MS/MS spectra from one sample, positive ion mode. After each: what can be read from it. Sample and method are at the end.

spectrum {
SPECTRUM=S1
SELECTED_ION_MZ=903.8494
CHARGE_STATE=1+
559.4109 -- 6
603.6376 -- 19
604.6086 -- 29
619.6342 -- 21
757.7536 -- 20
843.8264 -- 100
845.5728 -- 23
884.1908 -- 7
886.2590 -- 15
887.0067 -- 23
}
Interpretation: A weak lead: Cer 57:4;O4, C57H107NO5, [M+NH4]+. Retention 1740 s.

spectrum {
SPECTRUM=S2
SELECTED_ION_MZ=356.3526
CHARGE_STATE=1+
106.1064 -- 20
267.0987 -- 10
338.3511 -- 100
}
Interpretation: Ion formula C22H46NO2+; adduct and structure open. Some main peaks are unassigned, so the spectrum may be mixed. Retention 1740 s.

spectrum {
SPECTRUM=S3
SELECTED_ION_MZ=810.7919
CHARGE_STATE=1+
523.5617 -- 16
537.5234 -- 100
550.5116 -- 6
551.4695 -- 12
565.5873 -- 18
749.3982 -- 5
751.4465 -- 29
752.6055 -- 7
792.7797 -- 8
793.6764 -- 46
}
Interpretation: Best ion formula, uncertain: C51H104NO5+. Retention 1741 s.

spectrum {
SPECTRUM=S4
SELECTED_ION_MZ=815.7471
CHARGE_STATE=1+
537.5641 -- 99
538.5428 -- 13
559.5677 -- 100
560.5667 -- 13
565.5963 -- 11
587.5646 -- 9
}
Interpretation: Best ion formula, uncertain: C51H100NaO5+. Another ion of the same compound would help confirm this. Retention 1741 s.

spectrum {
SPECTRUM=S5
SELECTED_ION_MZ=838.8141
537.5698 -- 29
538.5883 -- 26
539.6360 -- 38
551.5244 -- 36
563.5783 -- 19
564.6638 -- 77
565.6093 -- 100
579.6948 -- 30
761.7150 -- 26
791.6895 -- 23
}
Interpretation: Best ion formula, uncertain: C53H106NO5+. The selected precursor is its M+2 isotope peak. Retention 1742 s.

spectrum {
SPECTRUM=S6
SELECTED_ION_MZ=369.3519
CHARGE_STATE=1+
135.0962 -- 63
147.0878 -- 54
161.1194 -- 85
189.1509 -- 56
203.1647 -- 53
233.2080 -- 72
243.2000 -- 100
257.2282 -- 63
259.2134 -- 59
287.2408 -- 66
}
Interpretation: Best ion formula, uncertain: C27H45+. This scan alone may not settle the call. Some main peaks are unassigned, so the spectrum may be mixed. Retention 1743 s.

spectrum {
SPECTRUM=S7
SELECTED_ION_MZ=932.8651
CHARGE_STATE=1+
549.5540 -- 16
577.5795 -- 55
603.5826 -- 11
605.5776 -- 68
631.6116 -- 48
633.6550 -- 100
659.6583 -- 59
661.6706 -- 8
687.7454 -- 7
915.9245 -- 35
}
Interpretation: Best ion formula, uncertain: C59H114NO6+. Class: Glycerolipids. Retention 1743 s.
Peak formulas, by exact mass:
633.6550: C43H85O2+

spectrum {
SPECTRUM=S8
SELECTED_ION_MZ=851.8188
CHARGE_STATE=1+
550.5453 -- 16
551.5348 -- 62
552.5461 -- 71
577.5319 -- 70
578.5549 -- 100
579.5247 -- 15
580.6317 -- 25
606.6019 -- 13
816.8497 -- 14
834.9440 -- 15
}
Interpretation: Best ion formula, uncertain: C53H107N2O5+. This scan alone may not settle the call. Retention 1743 s.

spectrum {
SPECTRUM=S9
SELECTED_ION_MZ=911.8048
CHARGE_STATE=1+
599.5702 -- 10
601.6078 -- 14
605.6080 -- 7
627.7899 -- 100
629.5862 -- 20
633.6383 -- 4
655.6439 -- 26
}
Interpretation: Best ion formula, uncertain: C57H108NaO6+. This scan alone may not settle the call. Retention 1746 s.

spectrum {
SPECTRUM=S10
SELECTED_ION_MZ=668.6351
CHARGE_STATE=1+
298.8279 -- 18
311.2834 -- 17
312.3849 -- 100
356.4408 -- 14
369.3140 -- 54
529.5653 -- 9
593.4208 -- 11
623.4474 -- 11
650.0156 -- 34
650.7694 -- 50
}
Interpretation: Best ion formula, uncertain: C45H82NO2+. This scan alone may not settle the call. Retention 1747 s.

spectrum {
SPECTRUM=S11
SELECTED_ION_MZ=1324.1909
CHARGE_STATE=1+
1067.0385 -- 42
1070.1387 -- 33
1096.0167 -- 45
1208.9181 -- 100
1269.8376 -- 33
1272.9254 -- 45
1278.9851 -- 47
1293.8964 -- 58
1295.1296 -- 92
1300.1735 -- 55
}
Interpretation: Ion formula C90H156NaO4+; adduct and structure open. Another ion of the same compound would help confirm this. Retention 1747 s.

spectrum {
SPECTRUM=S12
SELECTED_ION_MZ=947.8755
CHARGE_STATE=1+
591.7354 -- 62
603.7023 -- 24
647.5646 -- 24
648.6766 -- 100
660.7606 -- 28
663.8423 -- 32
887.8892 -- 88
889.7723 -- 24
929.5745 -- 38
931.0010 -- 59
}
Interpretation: Best ion formula, uncertain: C59H115N2O6+. Another ion of the same compound would help confirm this. Retention 1748 s.

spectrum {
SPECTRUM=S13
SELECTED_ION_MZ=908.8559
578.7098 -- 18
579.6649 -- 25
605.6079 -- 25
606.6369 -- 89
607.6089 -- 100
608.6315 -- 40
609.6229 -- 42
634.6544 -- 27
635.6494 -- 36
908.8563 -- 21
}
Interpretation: Best ion formula, uncertain: C57H112NO6+. The selected precursor is its M+2 isotope peak. Retention 1749 s.

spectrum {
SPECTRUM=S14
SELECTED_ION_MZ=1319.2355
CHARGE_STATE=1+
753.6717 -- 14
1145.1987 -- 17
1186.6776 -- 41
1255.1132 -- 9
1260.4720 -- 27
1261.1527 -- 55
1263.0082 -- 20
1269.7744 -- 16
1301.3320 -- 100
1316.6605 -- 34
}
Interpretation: Best ion formula, uncertain: C90H160NO4+. Another ion of the same compound would help confirm this. Retention 1749 s.

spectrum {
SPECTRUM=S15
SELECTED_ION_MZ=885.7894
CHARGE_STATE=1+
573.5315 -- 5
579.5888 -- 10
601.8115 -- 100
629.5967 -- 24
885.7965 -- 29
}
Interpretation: Ion formula C55H106NaO6+; adduct and structure open. This scan alone may not settle the call. Some main peaks are unassigned, so the spectrum may be mixed. Retention 1750 s.

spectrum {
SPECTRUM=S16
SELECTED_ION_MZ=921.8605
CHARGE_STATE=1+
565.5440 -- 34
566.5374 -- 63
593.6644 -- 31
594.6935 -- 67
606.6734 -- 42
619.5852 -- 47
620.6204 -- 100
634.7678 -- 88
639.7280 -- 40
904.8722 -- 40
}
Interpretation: Best ion formula, uncertain: C57H113N2O6+. Another ion of the same compound would help confirm this. Retention 1751 s.

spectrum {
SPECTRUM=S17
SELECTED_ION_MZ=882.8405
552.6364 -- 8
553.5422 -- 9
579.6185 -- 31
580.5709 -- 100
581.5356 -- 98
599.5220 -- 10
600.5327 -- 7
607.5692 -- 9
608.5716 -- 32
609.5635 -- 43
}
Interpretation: Ion formula C55H110NO6+; adduct and structure open. The selected precursor is its M+2 isotope peak. Retention 1751 s.

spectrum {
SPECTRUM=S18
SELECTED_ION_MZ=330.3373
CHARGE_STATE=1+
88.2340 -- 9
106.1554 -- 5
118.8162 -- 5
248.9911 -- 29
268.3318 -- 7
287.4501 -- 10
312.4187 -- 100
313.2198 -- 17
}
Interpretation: Ion formula C20H44NO2+; adduct and structure open. Some main peaks are unassigned, so the spectrum may be mixed. Retention 1752 s.

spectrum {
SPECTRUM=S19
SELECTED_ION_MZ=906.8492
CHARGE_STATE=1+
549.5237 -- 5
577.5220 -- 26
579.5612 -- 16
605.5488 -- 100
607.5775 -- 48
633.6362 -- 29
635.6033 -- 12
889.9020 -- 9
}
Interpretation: Ion formula C57H112NO6+; adduct and structure open. This scan alone may not settle the call. Retention 1754 s.

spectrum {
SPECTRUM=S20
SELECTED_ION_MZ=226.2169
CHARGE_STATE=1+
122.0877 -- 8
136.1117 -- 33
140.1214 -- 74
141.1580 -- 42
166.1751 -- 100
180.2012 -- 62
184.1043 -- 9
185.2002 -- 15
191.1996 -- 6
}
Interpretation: Best ion formula, uncertain: C14H28NO+. This scan alone may not settle the call. Some main peaks are unassigned, so the spectrum may be mixed. Retention 1755 s.

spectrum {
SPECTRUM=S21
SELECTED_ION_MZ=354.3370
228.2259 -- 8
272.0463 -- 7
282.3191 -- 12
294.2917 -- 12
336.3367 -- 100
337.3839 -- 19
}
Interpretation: Best ion formula, uncertain: C22H44NO2+. Some main peaks are unassigned, so the spectrum may be mixed. Retention 1757 s.

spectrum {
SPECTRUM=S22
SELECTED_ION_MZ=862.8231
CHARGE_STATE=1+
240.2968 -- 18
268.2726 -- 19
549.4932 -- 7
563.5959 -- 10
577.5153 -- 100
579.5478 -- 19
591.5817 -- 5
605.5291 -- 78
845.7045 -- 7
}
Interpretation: Best ion formula, uncertain: C55H108NO5+. Retention 1758 s.

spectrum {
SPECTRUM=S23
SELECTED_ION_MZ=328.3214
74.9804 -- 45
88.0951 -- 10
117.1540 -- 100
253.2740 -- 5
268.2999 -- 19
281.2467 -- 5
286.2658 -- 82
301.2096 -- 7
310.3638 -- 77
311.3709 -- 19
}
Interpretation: Best ion formula, uncertain: C20H42NO2+. Some main peaks are unassigned, so the spectrum may be mixed. Retention 1760 s.

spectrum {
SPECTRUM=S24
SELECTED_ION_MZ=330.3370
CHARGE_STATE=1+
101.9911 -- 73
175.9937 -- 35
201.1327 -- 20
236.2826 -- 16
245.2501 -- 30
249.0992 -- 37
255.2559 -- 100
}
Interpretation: Ion formula C20H44NO2+; adduct and structure open. Some main peaks are unassigned, so the spectrum may be mixed. Retention 1761 s.

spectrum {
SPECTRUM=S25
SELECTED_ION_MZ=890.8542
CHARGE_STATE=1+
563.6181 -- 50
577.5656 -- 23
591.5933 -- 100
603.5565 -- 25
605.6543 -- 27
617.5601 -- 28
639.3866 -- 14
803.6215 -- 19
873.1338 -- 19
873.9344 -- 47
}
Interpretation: Best ion formula, uncertain: C57H112NO5+. Retention 1763 s.

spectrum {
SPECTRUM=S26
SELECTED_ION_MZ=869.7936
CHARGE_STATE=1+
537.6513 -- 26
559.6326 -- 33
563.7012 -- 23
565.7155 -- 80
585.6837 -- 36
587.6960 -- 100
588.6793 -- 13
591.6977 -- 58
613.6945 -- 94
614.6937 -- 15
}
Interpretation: Best ion formula, uncertain: C55H106NaO5+. Another ion of the same compound would help confirm this. Retention 1764 s.

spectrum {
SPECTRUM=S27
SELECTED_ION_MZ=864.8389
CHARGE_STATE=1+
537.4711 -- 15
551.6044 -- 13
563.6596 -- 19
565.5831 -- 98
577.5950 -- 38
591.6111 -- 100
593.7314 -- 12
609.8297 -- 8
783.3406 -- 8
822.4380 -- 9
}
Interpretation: Best ion formula, uncertain: C55H110NO5+. Retention 1765 s.

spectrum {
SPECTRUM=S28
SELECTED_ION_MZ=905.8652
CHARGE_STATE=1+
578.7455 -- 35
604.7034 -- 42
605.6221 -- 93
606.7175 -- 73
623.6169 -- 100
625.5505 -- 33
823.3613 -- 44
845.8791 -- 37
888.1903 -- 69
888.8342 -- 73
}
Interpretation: Best ion formula, uncertain: C57H113N2O5+. Retention 1766 s.

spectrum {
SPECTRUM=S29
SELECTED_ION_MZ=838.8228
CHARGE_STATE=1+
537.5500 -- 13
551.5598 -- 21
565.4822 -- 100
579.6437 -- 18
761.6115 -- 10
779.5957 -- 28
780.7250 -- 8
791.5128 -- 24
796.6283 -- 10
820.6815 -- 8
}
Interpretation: Best ion formula, uncertain: C53H108NO5+. Retention 1767 s.

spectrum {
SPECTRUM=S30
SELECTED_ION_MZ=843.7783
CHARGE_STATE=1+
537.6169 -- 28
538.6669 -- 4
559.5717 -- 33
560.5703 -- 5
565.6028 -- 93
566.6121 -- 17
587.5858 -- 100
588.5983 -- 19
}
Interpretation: Best ion formula, uncertain: C53H104NaO5+. Another ion of the same compound would help confirm this. Retention 1768 s.

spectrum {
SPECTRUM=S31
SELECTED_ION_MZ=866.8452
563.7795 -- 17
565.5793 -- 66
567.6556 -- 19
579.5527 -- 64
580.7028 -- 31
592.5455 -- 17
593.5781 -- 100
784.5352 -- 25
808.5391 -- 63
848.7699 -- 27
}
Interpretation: Best ion formula, uncertain: C55H110NO5+. The selected precursor is its M+2 isotope peak. Retention 1768 s.

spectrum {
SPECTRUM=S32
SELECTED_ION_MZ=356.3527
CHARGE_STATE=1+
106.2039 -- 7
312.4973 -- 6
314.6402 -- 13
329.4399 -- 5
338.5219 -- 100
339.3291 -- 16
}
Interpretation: Ion formula C22H46NO2+; adduct and structure open. Some main peaks are unassigned, so the spectrum may be mixed. Retention 1769 s.

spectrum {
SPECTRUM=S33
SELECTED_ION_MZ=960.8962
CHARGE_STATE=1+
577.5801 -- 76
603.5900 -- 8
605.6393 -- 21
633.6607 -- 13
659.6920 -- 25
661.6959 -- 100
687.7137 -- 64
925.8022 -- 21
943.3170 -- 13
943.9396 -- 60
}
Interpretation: Best ion formula, uncertain: C61H118NO6+. Retention 1770 s.

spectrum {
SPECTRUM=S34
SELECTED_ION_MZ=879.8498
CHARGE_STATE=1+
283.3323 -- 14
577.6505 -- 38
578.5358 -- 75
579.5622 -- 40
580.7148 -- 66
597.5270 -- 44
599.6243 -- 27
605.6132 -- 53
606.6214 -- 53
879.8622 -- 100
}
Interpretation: Best ion formula, uncertain: C55H111N2O5+. Another ion of the same compound would help confirm this. Retention 1770 s.

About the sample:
Sample origin: Homo sapiens
Instrument: LTQ Orbitrap Velos
Study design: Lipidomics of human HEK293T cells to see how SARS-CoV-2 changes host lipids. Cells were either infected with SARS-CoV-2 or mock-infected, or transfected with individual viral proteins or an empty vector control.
Sample metadata: time: 48 h; material: cells; strain: HEK293T; treatment: empty vector control (PLVX)
Title: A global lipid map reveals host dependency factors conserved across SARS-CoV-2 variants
